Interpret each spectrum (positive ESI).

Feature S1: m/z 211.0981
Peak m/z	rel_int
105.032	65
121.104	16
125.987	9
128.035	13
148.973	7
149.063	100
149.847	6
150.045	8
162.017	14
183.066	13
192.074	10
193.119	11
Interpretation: Ion formula C11H15O4+; adduct and structure open. A better scan would help confirm this. Much of the strong signal is not assigned to this ion. RT 173 s.

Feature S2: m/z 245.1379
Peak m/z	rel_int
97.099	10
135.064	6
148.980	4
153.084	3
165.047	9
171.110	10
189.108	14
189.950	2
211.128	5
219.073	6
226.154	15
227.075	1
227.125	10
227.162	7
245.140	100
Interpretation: Best ion formula, uncertain: C12H21O5+. A better scan would help confirm this. RT 174 s.

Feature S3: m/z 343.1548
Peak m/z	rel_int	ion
85.030	6	C4H5O2+
105.034	46	C7H5O+
106.040	5
119.047	9
149.094	6
163.043	18
163.074	100	C10H11O2+
164.071	6
167.027	5
177.990	6
181.046	18
181.977	6
185.108	11
199.064	5
219.053	7
260.057	5
265.083	5
271.170	9	C18H23O2+ (loss of C2O3)
283.163	6
305.162	5
308.133	5
322.146	5
325.091	5
325.105	6
326.093	5
327.002	6
341.148	5
341.188	9
Interpretation: Likely Di(propylene glycol) dibenzoate, CC(COCC(C)OC(=O)c1ccccc1)OC(=O)c1ccccc1 or a close isomer (C20H22O5, [M+H]+). RT 175 s.
Candidates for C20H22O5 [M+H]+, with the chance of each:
  Di(propylene glycol) dibenzoate, CC(COCC(C)OC(=O)c1ccccc1)OC(=O)c1ccccc1 (0.43)
  3-(3-benzoyloxypropoxy)propyl benzoate, O=C(OCCCOCCCOC(=O)c1ccccc1)c1ccccc1 (0.08)
  2-(2-benzoyloxypropoxy)propyl benzoate, CC(COC(=O)c1ccccc1)OCC(C)OC(=O)c1ccccc1 (0.08)
  other (0.41)

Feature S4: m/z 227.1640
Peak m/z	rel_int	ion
100.113	12
105.027	12
109.102	43	C8H13+
116.081	14
123.078	9
123.118	14	C9H15+
127.063	10
127.095	17
127.116	22
128.109	19
133.085	10
137.091	15
149.118	9	C7H17O3+ (loss of C6H6)
151.066	8
151.110	20
173.132	26	C13H17+ (loss of 3 H2O)
185.118	11	C10H17O3+ (loss of C3H6)
191.125	10
191.146	11
193.106	18
207.106	8
209.081	16
209.155	100	C13H21O2+ (loss of H2O)
210.151	9
211.128	13
211.958	10
225.096	10
227.166	68	precursor
Interpretation: Best ion formula, uncertain: C13H23O3+. RT 176 s.

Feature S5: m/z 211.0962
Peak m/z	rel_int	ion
104.989	4
105.034	18	C7H5O+ benzoyl
110.104	9
131.002	8
134.095	10
149.022	5	C8H5O3+ (loss of C3H10O)
149.058	100	C9H9O2+ (piece *CCOC(=O)c1ccccc1)
150.059	7
151.081	3
151.146	6
191.105	3
193.074	4
193.118	8
193.153	9
195.128	14
Interpretation: Likely 2-(2-Hydroxyethoxy)ethyl benzoate, O=C(OCCOCCO)c1ccccc1 (C11H14O4, [M+H]+). A better scan would help confirm this. RT 177 s.
Candidates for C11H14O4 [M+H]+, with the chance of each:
  2-(2-Hydroxyethoxy)ethyl benzoate, O=C(OCCOCCO)c1ccccc1 (0.77)
  other (0.23)

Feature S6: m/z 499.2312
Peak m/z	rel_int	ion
181.049	13
182.051	2
185.111	7
337.007	3
337.033	3
337.102	100	C18H18NaO5+
338.052	3
338.102	11
339.106	2
343.095	2
Interpretation: Best ion formula, uncertain: C26H36NaO8+. Another ion of the same compound would help confirm this. RT 177 s.

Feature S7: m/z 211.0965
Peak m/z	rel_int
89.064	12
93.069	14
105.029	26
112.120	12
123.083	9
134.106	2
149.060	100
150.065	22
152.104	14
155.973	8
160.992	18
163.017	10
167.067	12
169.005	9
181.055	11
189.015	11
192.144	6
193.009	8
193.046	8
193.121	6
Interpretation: Ion formula C11H15O4+; adduct and structure open. A better scan would help confirm this. RT 178 s.

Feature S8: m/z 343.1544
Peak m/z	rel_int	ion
97.010	3
105.034	12	C7H5O+ benzoyl
133.098	3
137.061	11	C8H9O2+
163.076	100	C10H11O2+ (piece *CC(C)OC(=O)c1ccccc1)
164.041	2
164.082	10
165.093	2
171.068	3
179.107	3
181.051	20	C9H9O4+
182.057	3
185.103	5
185.133	4	C14H17+
187.059	3
188.080	3
199.063	3
221.124	3
237.104	3
247.091	3
249.021	3
263.113	3
265.077	3
295.122	6
299.064	3
317.096	2
323.179	3
327.156	5
Interpretation: Likely Di(propylene glycol) dibenzoate, CC(COCC(C)OC(=O)c1ccccc1)OC(=O)c1ccccc1 (C20H22O5, [M+H]+). RT 178 s.
Candidates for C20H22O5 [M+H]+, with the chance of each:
  Di(propylene glycol) dibenzoate, CC(COCC(C)OC(=O)c1ccccc1)OC(=O)c1ccccc1 (0.80)
  2-(2-benzoyloxypropoxy)propyl benzoate, CC(COC(=O)c1ccccc1)OCC(C)OC(=O)c1ccccc1 (0.05)
  other (0.15)

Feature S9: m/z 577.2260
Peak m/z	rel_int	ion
163.072	1	C8H12NaO2+
167.058	1
233.081	2
240.080	1
248.064	1
259.778	1
261.107	4	C13H18NaO4+
263.043	1	C9H11O9+
263.123	1	C13H20NaO4+
265.139	3	C13H22NaO4+
267.124	2	C14H19O5+
267.159	5
291.093	1	C8H19O11+
309.108	1	C17H18NaO4+
309.153	1	C13H25O8+
337.043	1	C11H13O12+
337.108	11
338.112	3
339.111	1
365.135	9	C20H22NaO5+
366.093	2
366.139	6
421.150	1
457.222	1
505.224	1
568.197	1
575.204	1
577.223	100	precursor
Interpretation: Likely formula C27H38O12 ([M+Na]+, ion C27H38NaO12+). Another ion of the same compound would help confirm this. RT 182 s.

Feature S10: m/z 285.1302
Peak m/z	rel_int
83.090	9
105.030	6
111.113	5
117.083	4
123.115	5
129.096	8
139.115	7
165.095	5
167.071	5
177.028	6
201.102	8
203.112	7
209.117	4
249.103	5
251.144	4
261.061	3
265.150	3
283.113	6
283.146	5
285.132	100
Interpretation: Ion formula C12H22NaO6+; adduct and structure open. Another ion of the same compound would help confirm this. RT 182 s.

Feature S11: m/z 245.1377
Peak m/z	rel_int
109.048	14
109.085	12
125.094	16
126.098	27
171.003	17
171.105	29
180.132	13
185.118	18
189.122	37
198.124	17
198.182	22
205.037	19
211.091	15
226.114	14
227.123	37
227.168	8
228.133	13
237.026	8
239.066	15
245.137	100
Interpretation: Best ion formula, uncertain: C12H21O5+. A better scan would help confirm this. Much of the strong signal is not assigned to this ion. RT 182 s.

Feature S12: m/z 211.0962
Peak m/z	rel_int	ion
95.068	8
99.028	6
105.033	28	C7H5O+ benzoyl
106.038	7
107.054	11
149.013	5
149.061	100	C9H9O2+ (piece *CCOC(=O)c1ccccc1)
150.062	10
160.086	5
169.086	11	C9H13O3+ (loss of C2H2O)
170.131	8
208.046	8
Interpretation: Likely 2-(2-Hydroxyethoxy)ethyl benzoate, O=C(OCCOCCO)c1ccccc1 (C11H14O4, [M+H]+). Class: Benzene and substituted derivatives. A better scan would help confirm this. RT 182 s.
Candidates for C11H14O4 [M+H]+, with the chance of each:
  2-(2-Hydroxyethoxy)ethyl benzoate, O=C(OCCOCCO)c1ccccc1 (0.76)
  other (0.24)

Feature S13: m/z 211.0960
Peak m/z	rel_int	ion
91.027	7
99.043	9	C5H7O2+
104.925	9
105.034	47	C7H5O+ benzoyl
113.062	12
123.042	7
149.060	100	C9H9O2+ (piece *CCOC(=O)c1ccccc1)
152.885	2
160.995	5
183.062	10
193.059	5
193.078	6
195.079	6
208.058	4
Interpretation: Likely 2-(2-Hydroxyethoxy)ethyl benzoate, O=C(OCCOCCO)c1ccccc1 (C11H14O4, [M+H]+). A better scan would help confirm this. RT 183 s.
Candidates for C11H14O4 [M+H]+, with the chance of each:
  2-(2-Hydroxyethoxy)ethyl benzoate, O=C(OCCOCCO)c1ccccc1 (0.77)
  other (0.23)

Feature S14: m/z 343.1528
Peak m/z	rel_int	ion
95.092	3
105.014	8
105.034	13	C7H5O+
109.101	3
113.092	4
127.114	3
130.092	3
159.107	4
163.043	9
163.076	100	C10H11O2+
164.081	19
173.097	3
181.048	7	C9H9O4+
196.106	4
197.110	9
205.984	3
220.099	3
221.042	3
234.979	4
277.196	3
285.053	4
307.131	5	C20H19O3+ (loss of 2 H2O)
323.174	4
327.220	3
331.087	4
337.250	4
341.121	3
341.155	10
Interpretation: Tentatively Di(propylene glycol) dibenzoate, CC(COCC(C)OC(=O)c1ccccc1)OC(=O)c1ccccc1 (C20H22O5, [M+H]+). RT 183 s.
Candidates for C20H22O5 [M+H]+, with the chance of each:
  Di(propylene glycol) dibenzoate, CC(COCC(C)OC(=O)c1ccccc1)OC(=O)c1ccccc1 (0.68)
  2-(2-benzoyloxypropoxy)propyl benzoate, CC(COC(=O)c1ccccc1)OCC(C)OC(=O)c1ccccc1 (0.04)
  other (0.28)

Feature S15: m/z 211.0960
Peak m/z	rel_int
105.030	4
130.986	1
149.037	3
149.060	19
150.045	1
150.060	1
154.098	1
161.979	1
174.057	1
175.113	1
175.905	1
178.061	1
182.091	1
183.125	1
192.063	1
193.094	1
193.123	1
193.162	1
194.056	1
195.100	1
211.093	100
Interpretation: Formula candidates: C11H15O4+ (33% of fragment height). RT 185 s.

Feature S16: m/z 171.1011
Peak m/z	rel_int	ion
79.057	5
83.083	14
93.066	3
97.102	72	C7H13+ (loss of C2H2O3)
98.105	6
107.083	18
108.084	4
111.082	3
125.096	100	C8H13O+ (loss of CH2O2)
126.097	7
135.081	4
136.088	2
143.107	15	C8H15O2+ (loss of CO)
153.089	4
171.104	4
Interpretation: Ion formula C9H15O3+; adduct and structure open. A better scan would help confirm this. RT 187 s.

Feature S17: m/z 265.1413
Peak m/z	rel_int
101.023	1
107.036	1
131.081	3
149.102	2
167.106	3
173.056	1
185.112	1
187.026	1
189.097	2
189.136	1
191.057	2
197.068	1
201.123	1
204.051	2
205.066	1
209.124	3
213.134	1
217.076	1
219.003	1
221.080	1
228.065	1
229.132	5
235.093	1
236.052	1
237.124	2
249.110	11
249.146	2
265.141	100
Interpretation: Best ion formula, uncertain: C15H21O4+. A better scan would help confirm this. RT 189 s.

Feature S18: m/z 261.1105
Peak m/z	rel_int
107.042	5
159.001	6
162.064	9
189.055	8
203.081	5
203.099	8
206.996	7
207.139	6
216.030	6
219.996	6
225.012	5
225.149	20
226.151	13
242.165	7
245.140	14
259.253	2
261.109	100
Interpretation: Best ion formula, uncertain: C13H18NaO4+. Another ion of the same compound would help confirm this. RT 189 s.

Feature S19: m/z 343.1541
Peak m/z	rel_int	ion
105.036	21
107.050	6	C7H7O+
125.062	3
144.021	2
148.116	3
153.061	3
161.052	3
162.067	4
163.076	100	C10H11O2+
164.078	12
165.092	2
166.056	3
171.061	3
175.080	2
181.049	6	C9H9O4+
182.032	3
185.090	3
192.072	2
199.057	2
207.937	3
280.065	3
291.099	2
291.208	2
295.132	3
307.155	3
311.068	2
341.177	5
341.260	2
Interpretation: Tentatively Di(propylene glycol) dibenzoate, CC(COCC(C)OC(=O)c1ccccc1)OC(=O)c1ccccc1 (C20H22O5, [M+H]+). A better scan would help confirm this. RT 189 s.
Candidates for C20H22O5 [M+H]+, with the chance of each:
  Di(propylene glycol) dibenzoate, CC(COCC(C)OC(=O)c1ccccc1)OC(=O)c1ccccc1 (0.50)
  2-(2-benzoyloxypropoxy)propyl benzoate, CC(COC(=O)c1ccccc1)OCC(C)OC(=O)c1ccccc1 (0.04)
  other (0.46)

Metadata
Organism: Homo sapiens
Mass spectrometer: maXis
Preparation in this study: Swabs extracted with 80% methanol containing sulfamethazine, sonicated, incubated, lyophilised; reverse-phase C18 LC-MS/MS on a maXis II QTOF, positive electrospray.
Material: skin swab
Extract: 80% methanol
Method: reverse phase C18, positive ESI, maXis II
Clinical group: deceased
Treatment: decomposition of donor body outdoors
Title: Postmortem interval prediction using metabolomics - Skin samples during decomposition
